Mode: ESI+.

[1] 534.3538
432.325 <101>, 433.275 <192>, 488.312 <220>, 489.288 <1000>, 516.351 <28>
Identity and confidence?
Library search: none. Formula candidates: C27H53NO7P+, score 0.24. Precursor loses C2H6O to 488.312. Eluted at 16.2 min.

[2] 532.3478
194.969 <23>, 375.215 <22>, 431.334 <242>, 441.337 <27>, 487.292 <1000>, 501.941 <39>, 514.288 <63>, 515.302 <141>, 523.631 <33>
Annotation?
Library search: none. Formula candidates: C27H50NO9+, score 0.32. Eluted at 17.3 min.

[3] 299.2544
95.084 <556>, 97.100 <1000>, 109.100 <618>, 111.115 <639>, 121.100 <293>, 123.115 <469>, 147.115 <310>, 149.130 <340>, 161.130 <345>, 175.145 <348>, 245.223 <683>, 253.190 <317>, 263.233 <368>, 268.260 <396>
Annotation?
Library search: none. Formula: undetermined. Precursor loses 2 H2O to 263.233, 3 H2O to 245.223. Eluted at 17.8 min.

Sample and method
Organism or sample type: Homo sapiens
Instrument: LTQ Orbitrap Velos
Study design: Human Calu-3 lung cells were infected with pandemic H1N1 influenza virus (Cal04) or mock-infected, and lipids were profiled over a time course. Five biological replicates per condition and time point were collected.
Treatment: mock infection
Strain: Calu-3
Extract: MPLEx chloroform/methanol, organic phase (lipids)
Material: cultured lung cells, lipid extract
Time: 0 h
Method: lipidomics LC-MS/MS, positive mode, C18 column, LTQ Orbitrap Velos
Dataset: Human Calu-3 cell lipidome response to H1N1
Keywords: omics, lipidomics, H7N9
